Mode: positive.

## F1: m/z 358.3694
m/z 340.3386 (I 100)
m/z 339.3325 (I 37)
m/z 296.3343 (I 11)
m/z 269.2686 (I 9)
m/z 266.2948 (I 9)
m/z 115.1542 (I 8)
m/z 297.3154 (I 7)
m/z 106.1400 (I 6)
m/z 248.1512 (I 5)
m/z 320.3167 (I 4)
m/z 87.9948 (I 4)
Ion formula C22H48NO2+; adduct and structure open. A better scan would help confirm this. tR 11.3 min.

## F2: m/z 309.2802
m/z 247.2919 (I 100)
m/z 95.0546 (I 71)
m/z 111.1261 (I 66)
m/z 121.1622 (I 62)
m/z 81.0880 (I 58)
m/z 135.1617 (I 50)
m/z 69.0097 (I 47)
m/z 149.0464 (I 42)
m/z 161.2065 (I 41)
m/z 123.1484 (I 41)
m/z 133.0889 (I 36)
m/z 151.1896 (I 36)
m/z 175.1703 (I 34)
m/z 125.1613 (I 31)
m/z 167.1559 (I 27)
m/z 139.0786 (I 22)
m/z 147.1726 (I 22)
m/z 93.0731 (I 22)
Best ion formula, uncertain: C20H37O2+. Some main peaks are unassigned, so the spectrum may be mixed. tR 11.2 min.

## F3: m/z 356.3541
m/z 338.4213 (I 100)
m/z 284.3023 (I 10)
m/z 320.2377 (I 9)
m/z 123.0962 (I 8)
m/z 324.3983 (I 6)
Best ion formula, uncertain: C22H46NO2+. Some main peaks are unassigned, so the spectrum may be mixed. tR 11.6 min.

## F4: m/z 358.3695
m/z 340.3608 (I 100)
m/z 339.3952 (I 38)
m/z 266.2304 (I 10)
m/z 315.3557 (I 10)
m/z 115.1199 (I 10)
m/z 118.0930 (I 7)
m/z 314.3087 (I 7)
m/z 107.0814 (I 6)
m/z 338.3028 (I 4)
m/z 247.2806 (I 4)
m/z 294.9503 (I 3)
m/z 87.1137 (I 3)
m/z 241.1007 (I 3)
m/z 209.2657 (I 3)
Ion formula C22H48NO2+; adduct and structure open. tR 11.5 min.

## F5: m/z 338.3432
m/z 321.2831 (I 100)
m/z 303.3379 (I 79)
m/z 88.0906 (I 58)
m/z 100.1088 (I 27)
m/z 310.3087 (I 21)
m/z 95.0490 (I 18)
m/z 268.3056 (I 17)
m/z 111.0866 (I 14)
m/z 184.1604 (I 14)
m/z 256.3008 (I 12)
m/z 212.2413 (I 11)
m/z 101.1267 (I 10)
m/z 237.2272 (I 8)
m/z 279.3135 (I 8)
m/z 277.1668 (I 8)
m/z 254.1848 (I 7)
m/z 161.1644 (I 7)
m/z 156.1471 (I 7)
Best ion formula, uncertain: C22H44NO+. A better scan would help confirm this. Some main peaks are unassigned, so the spectrum may be mixed. tR 11.1 min.

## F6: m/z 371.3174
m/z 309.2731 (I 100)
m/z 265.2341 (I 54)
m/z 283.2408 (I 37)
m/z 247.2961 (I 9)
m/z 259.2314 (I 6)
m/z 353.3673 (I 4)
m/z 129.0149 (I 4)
Ion formula C22H43O4+; adduct and structure open. A better scan would help confirm this. Some main peaks are unassigned, so the spectrum may be mixed. tR 11.2 min.

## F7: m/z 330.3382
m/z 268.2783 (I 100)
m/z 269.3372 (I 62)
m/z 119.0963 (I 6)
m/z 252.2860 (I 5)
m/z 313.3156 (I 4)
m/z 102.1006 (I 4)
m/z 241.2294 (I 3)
Best ion formula, uncertain: C20H44NO2+. A better scan would help confirm this. Estimated probability 0.75. tR 11.4 min.
Possible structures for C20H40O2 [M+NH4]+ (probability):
- eicosanoate, CCCCCCCCCCCCCCCCCCCC(=O)O, p=22%
- not listed, p=78%

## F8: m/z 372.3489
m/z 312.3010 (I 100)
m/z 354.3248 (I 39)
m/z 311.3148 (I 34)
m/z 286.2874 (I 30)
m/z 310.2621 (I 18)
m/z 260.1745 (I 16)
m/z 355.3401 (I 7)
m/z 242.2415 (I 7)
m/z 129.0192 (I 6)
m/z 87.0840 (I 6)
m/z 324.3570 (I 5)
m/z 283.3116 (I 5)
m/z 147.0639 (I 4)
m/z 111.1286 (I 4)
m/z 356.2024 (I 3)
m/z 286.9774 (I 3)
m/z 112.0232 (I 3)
Best ion formula, uncertain: C22H46NO3+. tR 11.6 min.

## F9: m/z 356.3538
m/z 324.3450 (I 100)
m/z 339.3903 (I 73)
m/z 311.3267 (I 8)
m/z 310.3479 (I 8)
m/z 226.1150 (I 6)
Best ion formula, uncertain: C22H46NO2+. Some main peaks are unassigned, so the spectrum may be mixed. tR 11.1 min.

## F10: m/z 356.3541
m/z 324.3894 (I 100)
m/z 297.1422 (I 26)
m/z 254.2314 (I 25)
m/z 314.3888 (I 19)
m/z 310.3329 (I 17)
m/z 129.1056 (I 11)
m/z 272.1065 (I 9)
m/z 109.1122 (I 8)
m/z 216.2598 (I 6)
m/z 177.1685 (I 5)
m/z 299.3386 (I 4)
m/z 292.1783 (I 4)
Best ion formula, uncertain: C22H46NO2+. Some main peaks are unassigned, so the spectrum may be mixed. tR 11.2 min.

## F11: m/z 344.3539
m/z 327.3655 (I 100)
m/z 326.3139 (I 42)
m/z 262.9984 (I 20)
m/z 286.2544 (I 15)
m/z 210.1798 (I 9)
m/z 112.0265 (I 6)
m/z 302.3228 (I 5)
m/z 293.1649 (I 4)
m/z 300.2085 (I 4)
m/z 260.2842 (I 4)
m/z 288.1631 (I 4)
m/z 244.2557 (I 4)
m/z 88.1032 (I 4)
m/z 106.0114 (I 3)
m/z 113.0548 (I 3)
Best ion formula, uncertain: C21H46NO2+. Some main peaks are unassigned, so the spectrum may be mixed. tR 11.3 min.

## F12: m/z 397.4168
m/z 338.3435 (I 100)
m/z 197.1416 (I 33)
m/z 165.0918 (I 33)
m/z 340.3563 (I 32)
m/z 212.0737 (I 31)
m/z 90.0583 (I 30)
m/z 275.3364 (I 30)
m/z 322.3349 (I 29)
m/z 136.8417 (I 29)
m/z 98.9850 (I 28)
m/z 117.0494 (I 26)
Best ion formula, uncertain: C25H53N2O+. tR 11.4 min.

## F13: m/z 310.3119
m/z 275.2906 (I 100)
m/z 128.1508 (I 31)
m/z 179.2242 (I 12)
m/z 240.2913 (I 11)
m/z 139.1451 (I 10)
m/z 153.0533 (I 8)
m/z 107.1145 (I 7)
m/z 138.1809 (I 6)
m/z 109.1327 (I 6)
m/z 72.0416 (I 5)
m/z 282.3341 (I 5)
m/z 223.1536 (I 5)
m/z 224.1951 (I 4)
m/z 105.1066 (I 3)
Best ion formula, uncertain: C20H40NO+. A better scan would help confirm this. Some main peaks are unassigned, so the spectrum may be mixed. tR 11.5 min.

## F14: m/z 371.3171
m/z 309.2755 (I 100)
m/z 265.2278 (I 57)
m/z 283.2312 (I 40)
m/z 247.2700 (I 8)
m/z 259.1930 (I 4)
Best ion formula, uncertain: C22H43O4+. A better scan would help confirm this. Some main peaks are unassigned, so the spectrum may be mixed. tR 10.9 min.

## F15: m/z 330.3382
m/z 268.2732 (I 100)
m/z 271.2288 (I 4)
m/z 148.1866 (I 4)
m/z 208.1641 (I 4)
Best ion formula, uncertain: C20H44NO2+. Some main peaks are unassigned, so the spectrum may be mixed. tR 11.0 min.

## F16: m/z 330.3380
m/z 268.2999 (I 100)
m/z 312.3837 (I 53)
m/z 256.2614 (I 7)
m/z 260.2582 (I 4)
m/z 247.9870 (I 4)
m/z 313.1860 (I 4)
Ion formula C20H44NO2+; adduct and structure open. tR 11.3 min.

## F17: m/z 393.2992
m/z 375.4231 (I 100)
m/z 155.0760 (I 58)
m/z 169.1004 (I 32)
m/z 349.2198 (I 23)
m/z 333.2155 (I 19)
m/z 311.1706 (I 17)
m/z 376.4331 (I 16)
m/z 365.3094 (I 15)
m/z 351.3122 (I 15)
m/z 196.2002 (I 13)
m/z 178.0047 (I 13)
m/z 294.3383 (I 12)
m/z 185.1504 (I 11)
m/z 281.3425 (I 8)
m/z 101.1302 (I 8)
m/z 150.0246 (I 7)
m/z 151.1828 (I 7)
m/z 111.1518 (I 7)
Ion formula C22H42NaO4+; adduct and structure open. This ion alone may not settle the call. Some main peaks are unassigned, so the spectrum may be mixed. tR 11.2 min.

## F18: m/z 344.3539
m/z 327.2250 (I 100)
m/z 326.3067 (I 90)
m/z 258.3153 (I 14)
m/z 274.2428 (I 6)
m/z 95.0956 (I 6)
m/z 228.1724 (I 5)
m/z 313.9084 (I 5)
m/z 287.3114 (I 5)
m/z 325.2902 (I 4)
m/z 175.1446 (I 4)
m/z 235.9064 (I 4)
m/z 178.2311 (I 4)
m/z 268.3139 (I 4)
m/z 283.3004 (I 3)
Best ion formula, uncertain: C21H46NO2+. Some main peaks are unassigned, so the spectrum may be mixed. tR 11.0 min.

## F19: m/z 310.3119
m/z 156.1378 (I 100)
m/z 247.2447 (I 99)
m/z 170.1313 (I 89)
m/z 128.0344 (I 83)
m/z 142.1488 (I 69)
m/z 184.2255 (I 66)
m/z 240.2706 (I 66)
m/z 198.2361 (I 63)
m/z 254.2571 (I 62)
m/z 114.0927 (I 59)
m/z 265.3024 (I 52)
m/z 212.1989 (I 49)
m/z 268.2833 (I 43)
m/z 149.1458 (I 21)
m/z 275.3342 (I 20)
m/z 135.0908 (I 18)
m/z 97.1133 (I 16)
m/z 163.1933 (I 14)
Best ion formula, uncertain: C20H40NO+. Some main peaks are unassigned, so the spectrum may be mixed. tR 11.3 min.

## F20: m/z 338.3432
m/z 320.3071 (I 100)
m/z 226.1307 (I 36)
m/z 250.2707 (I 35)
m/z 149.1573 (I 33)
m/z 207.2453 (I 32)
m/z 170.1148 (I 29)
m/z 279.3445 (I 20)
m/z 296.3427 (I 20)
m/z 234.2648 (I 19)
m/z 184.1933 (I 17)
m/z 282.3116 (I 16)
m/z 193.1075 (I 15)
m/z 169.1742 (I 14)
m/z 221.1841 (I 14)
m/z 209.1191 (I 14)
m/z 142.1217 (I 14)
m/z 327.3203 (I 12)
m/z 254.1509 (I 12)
Best ion formula, uncertain: C22H44NO+. A better scan would help confirm this. Some main peaks are unassigned, so the spectrum may be mixed. tR 10.9 min.

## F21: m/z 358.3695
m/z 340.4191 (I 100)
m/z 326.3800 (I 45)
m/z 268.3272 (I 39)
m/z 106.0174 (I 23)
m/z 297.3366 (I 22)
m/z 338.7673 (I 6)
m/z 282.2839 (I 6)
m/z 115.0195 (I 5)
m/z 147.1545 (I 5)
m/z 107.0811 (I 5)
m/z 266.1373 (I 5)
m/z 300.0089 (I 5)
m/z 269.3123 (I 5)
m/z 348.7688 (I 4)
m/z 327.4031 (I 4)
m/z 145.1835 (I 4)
Ion formula C22H48NO2+; adduct and structure open. tR 11.0 min.

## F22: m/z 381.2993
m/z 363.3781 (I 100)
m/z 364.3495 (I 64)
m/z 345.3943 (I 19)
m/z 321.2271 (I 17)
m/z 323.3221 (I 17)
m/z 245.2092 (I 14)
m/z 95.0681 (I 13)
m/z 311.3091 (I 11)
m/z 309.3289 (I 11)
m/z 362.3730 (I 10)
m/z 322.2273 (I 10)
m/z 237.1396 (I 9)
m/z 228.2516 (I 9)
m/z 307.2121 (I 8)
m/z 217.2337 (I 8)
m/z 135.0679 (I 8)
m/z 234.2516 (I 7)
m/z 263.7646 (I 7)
Best ion formula, uncertain: C21H42NaO4+. This ion alone may not settle the call. Some main peaks are unassigned, so the spectrum may be mixed. tR 11.6 min.

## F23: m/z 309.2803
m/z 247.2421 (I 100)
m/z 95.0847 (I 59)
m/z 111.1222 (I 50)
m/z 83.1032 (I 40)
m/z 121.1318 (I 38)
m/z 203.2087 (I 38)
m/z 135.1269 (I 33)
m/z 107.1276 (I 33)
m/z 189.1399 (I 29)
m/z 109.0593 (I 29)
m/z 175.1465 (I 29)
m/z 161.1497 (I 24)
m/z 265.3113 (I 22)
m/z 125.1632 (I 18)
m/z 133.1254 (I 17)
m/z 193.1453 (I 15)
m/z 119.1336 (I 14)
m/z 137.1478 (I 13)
Best ion formula, uncertain: C20H37O2+. Some main peaks are unassigned, so the spectrum may be mixed. tR 10.9 min.

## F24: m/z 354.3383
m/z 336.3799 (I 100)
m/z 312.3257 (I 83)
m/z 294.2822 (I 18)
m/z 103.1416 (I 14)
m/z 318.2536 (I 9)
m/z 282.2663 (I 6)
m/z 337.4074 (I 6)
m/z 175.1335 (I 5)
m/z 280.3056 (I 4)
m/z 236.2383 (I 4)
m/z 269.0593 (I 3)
Best ion formula, uncertain: C22H44NO2+. Some main peaks are unassigned, so the spectrum may be mixed. tR 11.2 min.

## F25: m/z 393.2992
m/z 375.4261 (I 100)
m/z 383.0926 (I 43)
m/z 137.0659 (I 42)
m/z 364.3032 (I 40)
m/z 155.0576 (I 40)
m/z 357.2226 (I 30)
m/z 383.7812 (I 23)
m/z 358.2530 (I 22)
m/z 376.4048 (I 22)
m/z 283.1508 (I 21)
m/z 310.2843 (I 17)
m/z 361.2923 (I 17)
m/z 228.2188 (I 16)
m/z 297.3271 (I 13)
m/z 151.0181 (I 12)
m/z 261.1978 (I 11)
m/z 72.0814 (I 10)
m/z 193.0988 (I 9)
Ion formula C22H42NaO4+; adduct and structure open. This ion alone may not settle the call. Some main peaks are unassigned, so the spectrum may be mixed. tR 10.9 min.

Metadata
Source: Homo sapiens
Acquired on: LTQ Orbitrap Velos
Sample: time: 48 h; strain: HEK293T; material: cells; treatment: viral protein orf9b plasmid
Study: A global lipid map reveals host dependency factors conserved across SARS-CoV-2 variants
